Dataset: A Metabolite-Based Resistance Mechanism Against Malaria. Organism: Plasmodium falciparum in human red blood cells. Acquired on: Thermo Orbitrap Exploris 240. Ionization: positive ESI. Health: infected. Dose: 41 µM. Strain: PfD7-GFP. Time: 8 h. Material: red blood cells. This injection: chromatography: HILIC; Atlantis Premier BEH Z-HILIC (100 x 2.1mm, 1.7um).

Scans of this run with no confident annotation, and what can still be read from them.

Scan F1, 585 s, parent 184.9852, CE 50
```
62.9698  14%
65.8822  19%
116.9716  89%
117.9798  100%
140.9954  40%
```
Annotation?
Reads as inorganic or metal-containing ion. Estimated probability 0.65.

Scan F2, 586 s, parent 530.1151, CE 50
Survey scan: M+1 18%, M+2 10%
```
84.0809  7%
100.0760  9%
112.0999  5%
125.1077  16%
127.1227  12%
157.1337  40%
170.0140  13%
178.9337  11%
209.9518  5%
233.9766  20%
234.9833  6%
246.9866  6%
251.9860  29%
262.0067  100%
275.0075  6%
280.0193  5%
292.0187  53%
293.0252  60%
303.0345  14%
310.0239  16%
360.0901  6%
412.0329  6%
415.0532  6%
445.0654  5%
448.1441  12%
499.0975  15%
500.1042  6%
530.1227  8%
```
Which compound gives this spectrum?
No formula scored well. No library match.

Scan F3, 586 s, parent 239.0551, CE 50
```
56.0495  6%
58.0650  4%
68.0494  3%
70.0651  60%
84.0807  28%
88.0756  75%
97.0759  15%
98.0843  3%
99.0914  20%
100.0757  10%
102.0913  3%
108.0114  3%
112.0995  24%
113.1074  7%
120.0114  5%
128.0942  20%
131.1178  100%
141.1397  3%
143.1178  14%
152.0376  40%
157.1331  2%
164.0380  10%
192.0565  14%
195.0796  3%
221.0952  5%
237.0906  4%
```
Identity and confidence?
No formula scored well. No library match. The spectrum may be mixed.

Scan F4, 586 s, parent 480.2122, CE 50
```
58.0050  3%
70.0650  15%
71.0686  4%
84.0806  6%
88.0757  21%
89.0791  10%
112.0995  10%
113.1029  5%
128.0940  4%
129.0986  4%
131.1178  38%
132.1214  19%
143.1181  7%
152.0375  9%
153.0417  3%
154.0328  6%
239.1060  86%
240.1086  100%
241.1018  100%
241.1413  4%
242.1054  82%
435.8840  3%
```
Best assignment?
No formula scored well. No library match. The spectrum may be mixed.

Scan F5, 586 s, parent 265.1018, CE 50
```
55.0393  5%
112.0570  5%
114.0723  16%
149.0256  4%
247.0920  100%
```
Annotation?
Losses from the precursor: H2O to 247.0920. Ranked ion formulas (unconfirmed): C11H22O3PS+, score 0.09. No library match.

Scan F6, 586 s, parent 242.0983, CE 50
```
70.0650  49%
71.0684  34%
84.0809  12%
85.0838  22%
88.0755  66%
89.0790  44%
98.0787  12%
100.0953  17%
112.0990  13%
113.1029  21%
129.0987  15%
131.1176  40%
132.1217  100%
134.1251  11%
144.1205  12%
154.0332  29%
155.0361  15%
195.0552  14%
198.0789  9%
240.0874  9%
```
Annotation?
No formula scored well. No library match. The spectrum may be mixed.

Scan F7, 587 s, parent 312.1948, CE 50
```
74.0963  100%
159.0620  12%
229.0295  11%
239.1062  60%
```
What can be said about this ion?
Likely formula C20H25NO2 ([M+H]+, ion C20H26NO2+). This scan alone may not settle the call. Estimated probability 0.71.
Chance of each structure for C20H25NO2 [M+H]+: Adiphenine, CCN(CC)CCOC(=O)C(c1ccccc1)c1ccccc1: 0.39; something else: 0.61
Assigned peaks: 74.0963 C4H12N+; 239.1062 C16H15O2+ (C4H11N lost)

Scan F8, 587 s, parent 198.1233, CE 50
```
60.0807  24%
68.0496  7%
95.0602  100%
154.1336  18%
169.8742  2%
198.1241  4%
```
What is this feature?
[M+H]+ of C9H15N3O2, probably Hercynine, C[N+](C)(C)C(Cc1cnc[nH]1)C(=O)[O-]. Likely class: Carboxylic acids and derivatives. Estimated probability 0.71.
Chance of each structure for C9H15N3O2 [M+H]+: Hercynine, C[N+](C)(C)C(Cc1cnc[nH]1)C(=O)[O-]: 0.71; something else: 0.29
Assigned peaks: 60.0807 C3H10N+ protonated trimethylamine; 68.0496 C4H6N+ (C5H10N2O2 lost); 95.0602 C5H7N2+ (C4H9NO2 lost); 154.1336 C8H16N3+ (CO2 lost); 198.1241 precursor

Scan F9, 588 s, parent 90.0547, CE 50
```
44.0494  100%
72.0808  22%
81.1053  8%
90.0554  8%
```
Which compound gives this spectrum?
Likely formula C3H7NO2 ([M+H]+, ion C3H8NO2+). Estimated probability 0.76.
Chance of each structure for C3H7NO2 [M+H]+: Alanine, CC(N)C(=O)O: 0.14; something else: 0.86
Assigned peaks: 44.0494 C2H6N+ (CH2O2 lost); 90.0554 precursor

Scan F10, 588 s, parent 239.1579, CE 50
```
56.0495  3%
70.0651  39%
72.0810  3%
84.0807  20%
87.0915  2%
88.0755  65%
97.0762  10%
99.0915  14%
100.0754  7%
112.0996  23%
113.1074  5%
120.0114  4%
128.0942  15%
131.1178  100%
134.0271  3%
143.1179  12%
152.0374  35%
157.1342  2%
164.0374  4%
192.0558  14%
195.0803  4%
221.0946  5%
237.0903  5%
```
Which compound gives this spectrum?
No formula scored well. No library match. The spectrum may be mixed.

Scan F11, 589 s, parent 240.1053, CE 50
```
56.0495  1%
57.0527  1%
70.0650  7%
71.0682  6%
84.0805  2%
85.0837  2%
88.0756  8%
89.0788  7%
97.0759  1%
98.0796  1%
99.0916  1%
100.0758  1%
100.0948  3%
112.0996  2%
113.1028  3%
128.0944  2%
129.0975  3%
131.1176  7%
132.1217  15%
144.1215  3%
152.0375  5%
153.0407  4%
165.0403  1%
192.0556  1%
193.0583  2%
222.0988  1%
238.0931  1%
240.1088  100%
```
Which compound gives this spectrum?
No formula scored well. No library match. The spectrum may be mixed.

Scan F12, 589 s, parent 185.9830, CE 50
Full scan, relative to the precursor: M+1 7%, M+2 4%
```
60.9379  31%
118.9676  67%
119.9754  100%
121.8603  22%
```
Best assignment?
Reads as inorganic or metal-containing ion. This scan alone may not settle the call. Estimated probability 0.78.

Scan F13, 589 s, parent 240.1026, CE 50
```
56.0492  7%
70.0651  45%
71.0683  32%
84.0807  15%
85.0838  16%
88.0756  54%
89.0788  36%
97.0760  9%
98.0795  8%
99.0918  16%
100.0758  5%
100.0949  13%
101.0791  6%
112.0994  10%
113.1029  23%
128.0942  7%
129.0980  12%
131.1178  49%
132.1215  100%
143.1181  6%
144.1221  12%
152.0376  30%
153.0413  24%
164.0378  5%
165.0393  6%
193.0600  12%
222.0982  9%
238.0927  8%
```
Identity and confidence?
No formula scored well. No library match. The spectrum may be mixed.

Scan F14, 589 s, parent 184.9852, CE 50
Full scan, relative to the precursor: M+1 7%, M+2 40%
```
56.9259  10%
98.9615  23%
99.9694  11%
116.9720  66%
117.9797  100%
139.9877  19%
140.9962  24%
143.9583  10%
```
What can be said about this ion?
Reads as inorganic or metal-containing ion. Estimated probability 0.80.

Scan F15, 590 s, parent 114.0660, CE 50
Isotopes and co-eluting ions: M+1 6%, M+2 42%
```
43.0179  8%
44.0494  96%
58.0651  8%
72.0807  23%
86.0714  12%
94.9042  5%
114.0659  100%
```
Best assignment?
[M+H]+ of C4H7N3O, probably Creatinine, CN1CC(=O)NC1=N. Likely class: Carboxylic acids and derivatives. Estimated probability 0.87.
Chance of each structure for C4H7N3O [M+H]+: Creatinine, CN1CC(=O)NC1=N: 0.87; something else: 0.13
Assigned peaks: 43.0179 C2H3O+ (C2H5N3 lost); 44.0494 C2H6N+ (C2H2N2O lost); 58.0651 C3H8N+ (CN2O lost); 86.0714 C3H8N3+ (CO lost); 114.0659 precursor

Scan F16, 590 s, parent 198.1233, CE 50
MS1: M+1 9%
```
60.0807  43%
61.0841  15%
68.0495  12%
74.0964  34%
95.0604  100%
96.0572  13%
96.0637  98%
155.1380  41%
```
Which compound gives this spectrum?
Tentative composition C9H16N3O2+. Estimated probability 0.72.
Chance of each structure for C9H15N3O2 [M+H]+: Hercynine, C[N+](C)(C)C(Cc1cnc[nH]1)C(=O)[O-]: 0.43; something else: 0.57
Assigned peaks: 60.0807 C3H10N+ (C6H6N2O2 lost); 68.0495 C4H6N+ (C5H10N2O2 lost); 74.0964 C4H12N+ (C5H4N2O2 lost); 95.0604 C5H7N2+ (C4H9NO2 lost)

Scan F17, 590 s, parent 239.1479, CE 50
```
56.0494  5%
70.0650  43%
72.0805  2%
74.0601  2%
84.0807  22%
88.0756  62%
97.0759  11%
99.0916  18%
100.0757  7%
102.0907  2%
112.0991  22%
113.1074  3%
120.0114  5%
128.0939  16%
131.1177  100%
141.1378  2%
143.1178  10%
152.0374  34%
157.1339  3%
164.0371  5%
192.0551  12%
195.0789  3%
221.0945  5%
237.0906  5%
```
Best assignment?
No formula scored well. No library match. The spectrum may be mixed.

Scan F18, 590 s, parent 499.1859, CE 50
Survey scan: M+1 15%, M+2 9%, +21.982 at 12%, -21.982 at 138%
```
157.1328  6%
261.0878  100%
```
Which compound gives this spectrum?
Tentative composition C16H36N4NaO8S2+. Estimated probability 0.88.
Assigned peaks: 157.1328 C8H17N2O+

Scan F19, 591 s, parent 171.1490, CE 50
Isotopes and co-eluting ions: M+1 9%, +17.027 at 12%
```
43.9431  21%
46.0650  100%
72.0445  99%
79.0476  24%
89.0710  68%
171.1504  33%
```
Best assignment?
Likely formula C9H18N2O ([M+H]+, ion C9H19N2O+). Likely class: Organic carbonic acids and derivatives. Estimated probability 0.84.
Chance of each structure for C9H18N2O [M+H]+: 3-Cyclohexyl-1,1-dimethylurea, CN(C)C(=O)NC1CCCCC1: 0.15; something else: 0.85
Assigned peaks: 46.0650 C2H8N+ (C7H11NO lost); 72.0445 C3H6NO+ (C6H13N lost); 89.0710 C3H9N2O+ (C6H10 lost); 171.1504 precursor
